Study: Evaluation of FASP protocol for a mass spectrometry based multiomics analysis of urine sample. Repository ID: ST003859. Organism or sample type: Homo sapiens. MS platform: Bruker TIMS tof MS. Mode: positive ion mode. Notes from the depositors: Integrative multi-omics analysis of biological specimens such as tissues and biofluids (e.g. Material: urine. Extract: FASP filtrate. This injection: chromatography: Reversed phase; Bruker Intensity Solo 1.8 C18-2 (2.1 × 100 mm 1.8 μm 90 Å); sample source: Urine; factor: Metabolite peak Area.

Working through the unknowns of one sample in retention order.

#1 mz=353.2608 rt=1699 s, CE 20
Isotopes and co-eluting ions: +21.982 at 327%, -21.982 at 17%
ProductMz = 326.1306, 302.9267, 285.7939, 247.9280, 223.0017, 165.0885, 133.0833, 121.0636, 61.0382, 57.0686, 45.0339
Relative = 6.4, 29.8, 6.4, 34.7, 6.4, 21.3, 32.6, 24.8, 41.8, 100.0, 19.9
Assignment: Fragments with one fitting formula: 57.0686 C4H9+, 45.0339 C2H5O+.

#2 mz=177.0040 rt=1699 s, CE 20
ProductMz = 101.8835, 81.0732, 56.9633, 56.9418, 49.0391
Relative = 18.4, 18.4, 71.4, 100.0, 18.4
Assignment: Reads as inorganic or metal-containing ion. Confidence 0.65. The spectrum may be mixed.

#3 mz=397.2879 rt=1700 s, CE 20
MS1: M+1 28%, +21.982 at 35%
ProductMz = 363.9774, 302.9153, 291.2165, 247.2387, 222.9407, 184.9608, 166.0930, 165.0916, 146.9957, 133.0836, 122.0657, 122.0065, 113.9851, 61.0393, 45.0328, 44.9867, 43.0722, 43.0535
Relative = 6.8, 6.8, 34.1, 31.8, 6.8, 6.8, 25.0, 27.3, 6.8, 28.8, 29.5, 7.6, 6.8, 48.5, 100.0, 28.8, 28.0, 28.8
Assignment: Fragments with one fitting formula: 45.0328 C2H5O+, 43.0535 C3H7+.

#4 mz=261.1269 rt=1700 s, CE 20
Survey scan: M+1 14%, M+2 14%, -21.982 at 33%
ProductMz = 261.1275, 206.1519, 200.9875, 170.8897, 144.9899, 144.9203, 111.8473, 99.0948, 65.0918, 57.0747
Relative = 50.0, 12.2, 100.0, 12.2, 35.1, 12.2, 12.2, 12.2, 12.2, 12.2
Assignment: Best ion formula, uncertain: C10H22NaO6+. Another ion of the same compound would help confirm this. Some main peaks are unassigned, so the spectrum may be mixed.

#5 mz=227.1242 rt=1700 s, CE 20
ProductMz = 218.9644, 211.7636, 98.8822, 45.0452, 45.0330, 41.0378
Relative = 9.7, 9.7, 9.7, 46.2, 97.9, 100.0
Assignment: Fragments with one fitting formula: 45.0330 C2H5O+, 41.0378 C3H5+.

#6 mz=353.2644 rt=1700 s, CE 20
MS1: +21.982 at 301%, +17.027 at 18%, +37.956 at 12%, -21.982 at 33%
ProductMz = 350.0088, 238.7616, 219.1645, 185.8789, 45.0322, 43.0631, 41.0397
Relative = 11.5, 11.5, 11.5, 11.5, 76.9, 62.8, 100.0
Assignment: Fragments with one fitting formula: 45.0322 C2H5O+, 41.0397 C3H5+.

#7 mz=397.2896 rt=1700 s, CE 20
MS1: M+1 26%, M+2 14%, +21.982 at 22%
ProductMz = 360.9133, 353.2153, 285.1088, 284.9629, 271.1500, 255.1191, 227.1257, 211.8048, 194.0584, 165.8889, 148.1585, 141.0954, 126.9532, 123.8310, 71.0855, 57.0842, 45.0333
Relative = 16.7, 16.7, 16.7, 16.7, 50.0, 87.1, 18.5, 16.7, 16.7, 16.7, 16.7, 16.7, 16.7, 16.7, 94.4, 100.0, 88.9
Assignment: Fragments with one fitting formula: 71.0855 C5H11+, 45.0333 C2H5O+.

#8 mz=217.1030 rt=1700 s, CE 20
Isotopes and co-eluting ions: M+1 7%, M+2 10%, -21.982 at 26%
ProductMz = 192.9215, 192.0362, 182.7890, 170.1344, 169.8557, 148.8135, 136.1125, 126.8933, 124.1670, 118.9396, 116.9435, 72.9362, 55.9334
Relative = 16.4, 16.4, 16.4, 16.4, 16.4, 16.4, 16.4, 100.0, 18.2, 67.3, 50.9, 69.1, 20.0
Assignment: Reads as inorganic or metal-containing ion. This scan alone may not settle the call. Confidence 0.78.

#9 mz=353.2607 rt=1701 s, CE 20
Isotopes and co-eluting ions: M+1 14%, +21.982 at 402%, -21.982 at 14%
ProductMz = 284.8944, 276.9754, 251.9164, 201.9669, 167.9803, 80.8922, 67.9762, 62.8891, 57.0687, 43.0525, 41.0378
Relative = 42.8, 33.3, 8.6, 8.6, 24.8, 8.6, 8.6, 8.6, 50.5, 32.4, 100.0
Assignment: Fragments with one fitting formula: 57.0687 C4H9+, 43.0525 C3H7+, 41.0378 C3H5+.

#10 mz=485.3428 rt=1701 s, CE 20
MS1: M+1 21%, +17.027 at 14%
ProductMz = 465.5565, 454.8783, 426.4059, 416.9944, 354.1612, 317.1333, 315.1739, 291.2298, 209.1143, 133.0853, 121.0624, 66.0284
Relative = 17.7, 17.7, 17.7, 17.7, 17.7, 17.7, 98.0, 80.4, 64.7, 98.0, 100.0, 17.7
assignment = -, -, -, -, -, -, -, C19H31O2+, C12H17O3+, -, C8H9O+, -
Assignment: Best ion formula, uncertain: C27H49O7+. Confidence 0.59.
Candidates for C27H48O7 [M+H]+, with the chance of each: CCCCCCCCCc1ccc(OCCOCCOCCOCCOCCOCCO)cc1 (0.46); none of these (0.54)

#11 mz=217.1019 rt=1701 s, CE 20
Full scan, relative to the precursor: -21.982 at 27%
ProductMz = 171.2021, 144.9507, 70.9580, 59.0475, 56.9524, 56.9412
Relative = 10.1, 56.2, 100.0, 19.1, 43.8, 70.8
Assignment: Reads as inorganic or metal-containing ion. This scan alone may not settle the call. Confidence 0.78.

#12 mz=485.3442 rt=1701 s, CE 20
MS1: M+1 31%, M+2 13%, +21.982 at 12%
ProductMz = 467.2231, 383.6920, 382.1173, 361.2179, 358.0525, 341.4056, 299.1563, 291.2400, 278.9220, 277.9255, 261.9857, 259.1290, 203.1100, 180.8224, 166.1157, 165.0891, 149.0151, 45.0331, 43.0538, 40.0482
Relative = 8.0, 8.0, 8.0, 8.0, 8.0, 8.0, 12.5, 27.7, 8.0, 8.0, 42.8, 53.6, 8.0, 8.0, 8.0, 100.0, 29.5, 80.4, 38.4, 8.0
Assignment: Fragments with one fitting formula: 45.0331 C2H5O+, 43.0538 C3H7+.

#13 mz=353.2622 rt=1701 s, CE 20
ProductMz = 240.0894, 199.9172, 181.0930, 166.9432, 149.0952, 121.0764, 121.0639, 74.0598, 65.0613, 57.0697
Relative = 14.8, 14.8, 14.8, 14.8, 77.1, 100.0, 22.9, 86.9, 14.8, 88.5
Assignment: Fragments with one fitting formula: 74.0598 C3H8NO+, 57.0697 C4H9+. The spectrum may be mixed.

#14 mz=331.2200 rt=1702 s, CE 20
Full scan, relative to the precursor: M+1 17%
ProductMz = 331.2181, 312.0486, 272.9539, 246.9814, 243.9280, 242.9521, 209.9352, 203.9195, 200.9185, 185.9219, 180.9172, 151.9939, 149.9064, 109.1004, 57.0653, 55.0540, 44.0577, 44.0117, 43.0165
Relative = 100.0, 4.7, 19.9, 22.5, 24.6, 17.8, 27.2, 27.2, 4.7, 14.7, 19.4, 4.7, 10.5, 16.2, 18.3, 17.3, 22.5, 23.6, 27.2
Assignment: Fragments with one fitting formula: 55.0540 C4H7+, 43.0165 C2H3O+.

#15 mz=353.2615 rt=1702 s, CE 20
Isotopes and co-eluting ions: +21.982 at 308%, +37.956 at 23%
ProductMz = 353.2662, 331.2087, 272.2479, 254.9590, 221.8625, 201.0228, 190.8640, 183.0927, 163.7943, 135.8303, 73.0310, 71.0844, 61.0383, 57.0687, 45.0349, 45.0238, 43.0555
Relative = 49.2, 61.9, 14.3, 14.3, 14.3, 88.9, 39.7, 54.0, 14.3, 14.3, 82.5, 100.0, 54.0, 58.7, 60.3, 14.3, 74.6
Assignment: Fragments with one fitting formula: 71.0844 C5H11+, 57.0687 C4H9+, 45.0349 C2H5O+, 43.0555 C3H7+.

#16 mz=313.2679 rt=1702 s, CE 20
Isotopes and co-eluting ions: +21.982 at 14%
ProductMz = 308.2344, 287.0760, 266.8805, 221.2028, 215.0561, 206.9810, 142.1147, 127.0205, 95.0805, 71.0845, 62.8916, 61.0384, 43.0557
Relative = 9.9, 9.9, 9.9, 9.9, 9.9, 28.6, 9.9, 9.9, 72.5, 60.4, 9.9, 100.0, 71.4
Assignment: Best ion formula, uncertain: C19H37O3+. This scan alone may not settle the call. Some main peaks are unassigned, so the spectrum may be mixed.

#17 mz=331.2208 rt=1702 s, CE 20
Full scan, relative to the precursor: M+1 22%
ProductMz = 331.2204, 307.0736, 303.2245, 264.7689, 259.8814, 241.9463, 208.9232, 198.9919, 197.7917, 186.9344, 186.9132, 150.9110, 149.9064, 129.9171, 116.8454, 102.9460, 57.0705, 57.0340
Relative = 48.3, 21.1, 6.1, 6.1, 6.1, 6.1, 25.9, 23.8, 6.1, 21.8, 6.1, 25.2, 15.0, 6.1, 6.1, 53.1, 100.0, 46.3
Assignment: Fragments with one fitting formula: 57.0705 C4H9+, 57.0340 C3H5O+.

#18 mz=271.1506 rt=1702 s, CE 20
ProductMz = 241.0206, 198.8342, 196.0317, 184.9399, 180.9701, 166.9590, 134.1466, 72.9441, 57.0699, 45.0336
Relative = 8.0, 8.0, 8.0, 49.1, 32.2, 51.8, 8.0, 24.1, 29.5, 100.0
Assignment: Fragments with one fitting formula: 57.0699 C4H9+, 45.0336 C2H5O+.

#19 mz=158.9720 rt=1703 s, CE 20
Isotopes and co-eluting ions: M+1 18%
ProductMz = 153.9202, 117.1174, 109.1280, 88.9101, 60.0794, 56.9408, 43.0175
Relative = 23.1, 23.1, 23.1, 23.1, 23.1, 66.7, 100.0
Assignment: Probably not a sample metabolite as such: iron adduct ion, FeC4H7O3+. This scan alone may not settle the call. Confidence 0.90.

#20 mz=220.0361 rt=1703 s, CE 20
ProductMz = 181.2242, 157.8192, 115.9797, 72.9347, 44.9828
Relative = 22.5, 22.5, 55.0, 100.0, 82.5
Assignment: Reads as inorganic or metal-containing ion. Confidence 0.65.

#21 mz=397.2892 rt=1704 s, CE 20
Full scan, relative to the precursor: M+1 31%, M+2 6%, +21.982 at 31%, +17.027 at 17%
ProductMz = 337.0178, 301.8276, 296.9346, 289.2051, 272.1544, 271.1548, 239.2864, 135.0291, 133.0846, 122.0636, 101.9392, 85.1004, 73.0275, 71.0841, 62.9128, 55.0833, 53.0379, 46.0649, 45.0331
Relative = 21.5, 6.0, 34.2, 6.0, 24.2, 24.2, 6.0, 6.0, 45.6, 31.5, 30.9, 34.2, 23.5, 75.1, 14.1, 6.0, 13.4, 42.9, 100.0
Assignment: Fragments with one fitting formula: 85.1004 C6H13+, 73.0275 C3H5O2+, 71.0841 C5H11+, 46.0649 C2H8N+, 45.0331 C2H5O+.

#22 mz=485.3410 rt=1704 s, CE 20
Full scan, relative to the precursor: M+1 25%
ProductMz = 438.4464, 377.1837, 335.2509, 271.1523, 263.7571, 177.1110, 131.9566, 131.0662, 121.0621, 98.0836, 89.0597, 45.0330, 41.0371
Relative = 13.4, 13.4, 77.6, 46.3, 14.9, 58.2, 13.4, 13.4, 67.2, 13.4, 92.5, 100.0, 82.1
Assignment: Fragments with one fitting formula: 89.0597 C4H9O2+, 45.0330 C2H5O+, 41.0371 C3H5+. Candidate ion formulas, none certain: C25H50NaO7+ (score 0.33, explains 73%).
